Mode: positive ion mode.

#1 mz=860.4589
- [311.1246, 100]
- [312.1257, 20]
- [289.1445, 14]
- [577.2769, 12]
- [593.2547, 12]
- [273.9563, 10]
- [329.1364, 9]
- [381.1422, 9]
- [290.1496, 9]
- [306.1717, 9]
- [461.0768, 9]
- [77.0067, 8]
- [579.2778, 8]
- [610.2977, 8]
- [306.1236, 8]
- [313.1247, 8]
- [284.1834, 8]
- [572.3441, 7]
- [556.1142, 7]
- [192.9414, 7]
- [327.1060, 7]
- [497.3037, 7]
Tentative composition C42H70NO17+. This scan alone may not settle the call. Some main peaks are unassigned, so the spectrum may be mixed. Retention 5.4 min.

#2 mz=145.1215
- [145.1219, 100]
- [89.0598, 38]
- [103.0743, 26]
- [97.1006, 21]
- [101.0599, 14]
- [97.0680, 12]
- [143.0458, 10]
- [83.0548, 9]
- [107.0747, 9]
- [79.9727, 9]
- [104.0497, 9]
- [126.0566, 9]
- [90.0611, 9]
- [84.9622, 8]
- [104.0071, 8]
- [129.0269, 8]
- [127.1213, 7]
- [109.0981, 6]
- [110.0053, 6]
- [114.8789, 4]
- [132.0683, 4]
Losses from the precursor: C3H6 to 103.0743, C4H8 to 89.0598. The ion is C8H17O2+. This scan alone may not settle the call. Retention 4.8 min.

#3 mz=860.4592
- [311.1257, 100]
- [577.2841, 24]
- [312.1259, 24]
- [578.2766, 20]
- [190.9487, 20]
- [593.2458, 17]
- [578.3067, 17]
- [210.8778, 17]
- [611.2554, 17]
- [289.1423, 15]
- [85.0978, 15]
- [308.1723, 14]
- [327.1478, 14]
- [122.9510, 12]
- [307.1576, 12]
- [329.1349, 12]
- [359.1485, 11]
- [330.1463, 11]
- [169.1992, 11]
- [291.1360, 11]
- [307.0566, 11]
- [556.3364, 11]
Tentative composition C42H70NO17+. This scan alone may not settle the call. Retention 5.3 min.

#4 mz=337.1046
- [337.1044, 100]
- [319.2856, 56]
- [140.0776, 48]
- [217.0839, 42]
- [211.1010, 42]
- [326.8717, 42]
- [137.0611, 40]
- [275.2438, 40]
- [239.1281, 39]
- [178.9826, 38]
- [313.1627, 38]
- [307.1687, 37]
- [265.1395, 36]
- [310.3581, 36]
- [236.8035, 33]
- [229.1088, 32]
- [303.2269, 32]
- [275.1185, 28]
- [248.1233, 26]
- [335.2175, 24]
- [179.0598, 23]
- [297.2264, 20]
Tentative composition C18H18NaO5+. Another ion of the same compound would help confirm this. Some main peaks are unassigned, so the spectrum may be mixed. Retention 5.8 min.

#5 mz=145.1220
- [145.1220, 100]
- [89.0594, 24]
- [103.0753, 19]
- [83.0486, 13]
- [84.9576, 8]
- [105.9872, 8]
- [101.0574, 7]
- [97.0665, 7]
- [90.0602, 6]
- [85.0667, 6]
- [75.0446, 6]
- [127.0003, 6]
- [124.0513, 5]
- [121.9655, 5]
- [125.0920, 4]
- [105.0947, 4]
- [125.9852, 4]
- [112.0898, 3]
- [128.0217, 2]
Losses from the precursor: C3H6 to 103.0753, C4H8 to 89.0594. Peaks explained: 103.0753 C5H11O2+, 83.0486 C5H7O+, 75.0446 C3H7O2+. C8H17O2+; most likely C8H16O2 as [M+H]+. No structure assigned. Retention 4.8 min.

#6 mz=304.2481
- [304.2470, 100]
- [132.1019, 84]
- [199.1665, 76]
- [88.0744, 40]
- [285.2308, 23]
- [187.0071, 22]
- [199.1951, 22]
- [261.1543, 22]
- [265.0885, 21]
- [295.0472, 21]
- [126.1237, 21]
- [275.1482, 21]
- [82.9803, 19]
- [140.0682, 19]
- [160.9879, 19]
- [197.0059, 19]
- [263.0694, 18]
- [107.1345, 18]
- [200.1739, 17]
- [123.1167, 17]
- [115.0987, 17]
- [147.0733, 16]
Tentative composition C16H34NO4+. This scan alone may not settle the call. Some main peaks are unassigned, so the spectrum may be mixed. Retention 4.5 min.

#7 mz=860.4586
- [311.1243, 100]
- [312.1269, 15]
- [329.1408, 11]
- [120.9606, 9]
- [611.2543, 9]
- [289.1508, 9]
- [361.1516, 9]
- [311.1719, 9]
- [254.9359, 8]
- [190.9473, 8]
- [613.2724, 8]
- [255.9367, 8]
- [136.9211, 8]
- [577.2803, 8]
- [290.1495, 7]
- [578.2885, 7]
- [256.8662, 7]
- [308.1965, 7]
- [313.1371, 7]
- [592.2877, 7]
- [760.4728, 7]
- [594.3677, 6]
Tentative composition C42H70NO17+. This scan alone may not settle the call. Some main peaks are unassigned, so the spectrum may be mixed. Retention 5.4 min.

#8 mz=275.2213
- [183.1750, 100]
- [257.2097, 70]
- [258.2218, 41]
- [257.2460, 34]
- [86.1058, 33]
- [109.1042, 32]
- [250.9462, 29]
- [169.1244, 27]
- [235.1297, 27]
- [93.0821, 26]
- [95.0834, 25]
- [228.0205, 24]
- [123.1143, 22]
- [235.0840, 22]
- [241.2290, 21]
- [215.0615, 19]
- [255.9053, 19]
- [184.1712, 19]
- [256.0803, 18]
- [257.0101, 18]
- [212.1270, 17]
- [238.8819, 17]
Losses from the precursor: H2O to 257.2097. Fragment formulas: 257.2097 C15H29O3+, 183.1750 C12H23O+. A weak lead: MG 12:0, C15H30O4, [M+H]+. Some main peaks are unassigned, so the spectrum may be mixed. Retention 5.9 min.

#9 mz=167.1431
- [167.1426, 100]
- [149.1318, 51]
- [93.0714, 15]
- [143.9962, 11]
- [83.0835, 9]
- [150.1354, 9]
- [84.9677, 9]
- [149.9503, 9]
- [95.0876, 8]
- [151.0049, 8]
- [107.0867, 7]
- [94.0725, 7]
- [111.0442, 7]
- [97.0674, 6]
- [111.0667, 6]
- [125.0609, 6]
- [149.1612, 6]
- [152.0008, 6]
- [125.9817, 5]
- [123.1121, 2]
Losses from the precursor: H2O to 149.1318. The ion is C11H19O+. Possibly formed in the source. Retention 4.7 min.

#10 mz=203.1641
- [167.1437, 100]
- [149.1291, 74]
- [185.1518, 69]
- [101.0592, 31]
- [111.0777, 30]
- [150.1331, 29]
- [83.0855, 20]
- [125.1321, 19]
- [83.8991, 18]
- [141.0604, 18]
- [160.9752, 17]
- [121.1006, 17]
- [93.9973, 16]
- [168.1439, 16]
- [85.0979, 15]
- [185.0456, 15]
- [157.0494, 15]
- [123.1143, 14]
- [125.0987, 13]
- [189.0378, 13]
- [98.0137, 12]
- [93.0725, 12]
Losses from the precursor: 2 H2O to 167.1437. C11H23O3+; most likely C11H22O3 as [M+H]+. No structure assigned. Retention 4.7 min.

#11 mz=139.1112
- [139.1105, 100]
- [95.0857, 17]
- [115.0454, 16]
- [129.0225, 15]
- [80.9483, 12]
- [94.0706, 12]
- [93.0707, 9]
Assigned ions: 95.0857 C7H11+, 93.0707 C7H9+. C9H15O+; most likely C9H14O as [M+H]+. No structure assigned. Retention 4.7 min.

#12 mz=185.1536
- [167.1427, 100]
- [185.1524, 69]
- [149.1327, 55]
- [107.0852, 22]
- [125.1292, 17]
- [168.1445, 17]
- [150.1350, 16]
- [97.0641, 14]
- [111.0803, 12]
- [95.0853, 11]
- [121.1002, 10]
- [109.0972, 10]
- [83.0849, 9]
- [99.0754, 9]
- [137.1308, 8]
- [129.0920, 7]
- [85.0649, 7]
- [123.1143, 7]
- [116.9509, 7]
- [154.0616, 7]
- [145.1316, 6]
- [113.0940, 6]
Losses from the precursor: H2O to 167.1427, 2 H2O to 149.1327. [M+H]+ of C11H20O2; a weak lead is gamma-Undecalactone, CCCCCCCC1CCC(=O)O1 or something close to it. Class: Lactones. Retention 4.6 min.
Candidates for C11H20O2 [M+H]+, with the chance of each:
gamma-Undecalactone, CCCCCCCC1CCC(=O)O1, p=0.25
delta-Undecalactone, CCCCCCC1CCCC(=O)O1, p=0.17
CCCCCCC1(C)CCC(=O)O1, p=0.07
other, p=0.51

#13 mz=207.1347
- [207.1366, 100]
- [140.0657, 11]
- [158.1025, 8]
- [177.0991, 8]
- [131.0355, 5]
The ion is C11H20NaO2+. Another ion of the same compound would help confirm this. Retention 5.7 min.

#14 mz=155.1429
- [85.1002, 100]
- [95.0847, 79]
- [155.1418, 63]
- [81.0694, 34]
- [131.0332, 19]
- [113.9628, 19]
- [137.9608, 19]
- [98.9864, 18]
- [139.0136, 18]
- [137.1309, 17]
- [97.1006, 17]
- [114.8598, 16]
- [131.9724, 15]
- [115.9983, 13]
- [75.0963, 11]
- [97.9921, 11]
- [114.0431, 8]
Losses from the precursor: H2O to 137.1309. C10H19O+; most likely C10H18O as [M+H]+. No structure assigned. This scan alone may not settle the call. Retention 5.7 min.
Candidates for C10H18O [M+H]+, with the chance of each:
Eucalyptol, CC12CCC(CC1)C(C)(C)O2, p=0.24
menthone, CC1CCC(C(C)C)C(=O)C1, p=0.04
beta-Terpineol, C=C(C)C1CCC(C)(O)CC1, p=0.03
other, p=0.69

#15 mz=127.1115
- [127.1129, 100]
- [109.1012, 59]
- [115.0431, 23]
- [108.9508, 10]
Losses from the precursor: H2O to 109.1012. C8H15O+; most likely C8H14O as [M+H]+. No structure assigned. Retention 4.8 min.

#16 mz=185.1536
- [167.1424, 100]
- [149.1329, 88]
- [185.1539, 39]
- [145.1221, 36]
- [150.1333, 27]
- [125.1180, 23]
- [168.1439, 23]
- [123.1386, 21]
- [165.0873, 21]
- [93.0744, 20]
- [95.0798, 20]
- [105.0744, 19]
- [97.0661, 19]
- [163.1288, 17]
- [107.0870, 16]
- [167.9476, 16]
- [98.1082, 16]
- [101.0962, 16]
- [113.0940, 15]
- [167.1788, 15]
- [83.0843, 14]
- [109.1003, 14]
Losses from the precursor: H2O to 167.1424, 2 H2O to 149.1329. Fragment formulas: 167.1424 C11H19O+, 149.1329 C11H17+, 145.1221 C8H17O2+, 101.0962 C6H13O+, 97.0661 C6H9O+, 83.0843 C6H11+. [M+H]+ of C11H20O2; a weak lead is gamma-Undecalactone, CCCCCCCC1CCC(=O)O1 or something close to it. Class: Lactones. Retention 5.7 min.
Candidates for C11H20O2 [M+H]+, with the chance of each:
delta-Undecalactone, CCCCCCC1CCCC(=O)O1, p=0.30
gamma-Undecalactone, CCCCCCCC1CCC(=O)O1, p=0.13
CCCCCCC1(C)CCC(=O)O1, p=0.12
7-pentyloxepan-2-one, CCCCCC1CCCCC(=O)O1, p=0.10
5-methyl-6-pentyloxan-2-one, CCCCCC1OC(=O)CCC1C, p=0.07
other, p=0.28

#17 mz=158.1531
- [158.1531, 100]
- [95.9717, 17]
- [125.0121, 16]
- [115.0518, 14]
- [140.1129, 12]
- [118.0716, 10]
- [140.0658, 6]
Tentative composition C9H20NO+. This scan alone may not settle the call. Retention 4.5 min.

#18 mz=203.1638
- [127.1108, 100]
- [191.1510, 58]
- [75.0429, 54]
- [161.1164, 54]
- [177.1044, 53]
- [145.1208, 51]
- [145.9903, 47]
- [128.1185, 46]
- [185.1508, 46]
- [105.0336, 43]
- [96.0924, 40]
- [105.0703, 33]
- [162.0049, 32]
Losses from the precursor: C3H6 to 161.1164. C11H23O3+; most likely C11H22O3 as [M+H]+. No structure assigned. Class: Fatty Acyls. This scan alone may not settle the call. Retention 5.2 min.
Candidates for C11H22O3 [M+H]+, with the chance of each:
2-Hydroxypropyl octanoate, CCCCCCCC(=O)OCC(C)O, p=0.09
3-hydroxypropyl octanoate, CCCCCCCC(=O)OCCCO, p=0.04
other, p=0.87

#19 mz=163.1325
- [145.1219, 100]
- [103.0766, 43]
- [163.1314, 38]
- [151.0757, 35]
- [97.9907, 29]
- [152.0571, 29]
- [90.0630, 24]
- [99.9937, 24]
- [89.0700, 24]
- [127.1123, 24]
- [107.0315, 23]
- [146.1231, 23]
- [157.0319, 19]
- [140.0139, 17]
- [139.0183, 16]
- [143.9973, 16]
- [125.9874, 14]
Losses from the precursor: H2O to 145.1219. Tentative composition C8H19O3+. Some main peaks are unassigned, so the spectrum may be mixed. Retention 4.8 min.

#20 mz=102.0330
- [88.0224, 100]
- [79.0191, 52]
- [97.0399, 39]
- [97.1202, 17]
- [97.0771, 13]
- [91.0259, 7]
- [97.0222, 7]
No annotation. Retention 5.2 min.

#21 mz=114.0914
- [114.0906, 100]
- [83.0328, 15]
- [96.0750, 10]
The ion is C6H12NO+. This scan alone may not settle the call. Retention 4.5 min.

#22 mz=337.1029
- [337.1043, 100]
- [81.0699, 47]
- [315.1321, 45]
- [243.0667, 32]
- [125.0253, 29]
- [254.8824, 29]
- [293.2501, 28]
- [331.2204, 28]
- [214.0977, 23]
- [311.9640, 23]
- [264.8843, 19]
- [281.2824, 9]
Tentative composition C18H18NaO5+. Another ion of the same compound would help confirm this. Retention 5.6 min.

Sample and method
Organism listed for the study: Homo sapiens
Instrument: maXis
This injection: material: personal beauty product; method: UPLC-Q-TOF maXis positive mode
Project: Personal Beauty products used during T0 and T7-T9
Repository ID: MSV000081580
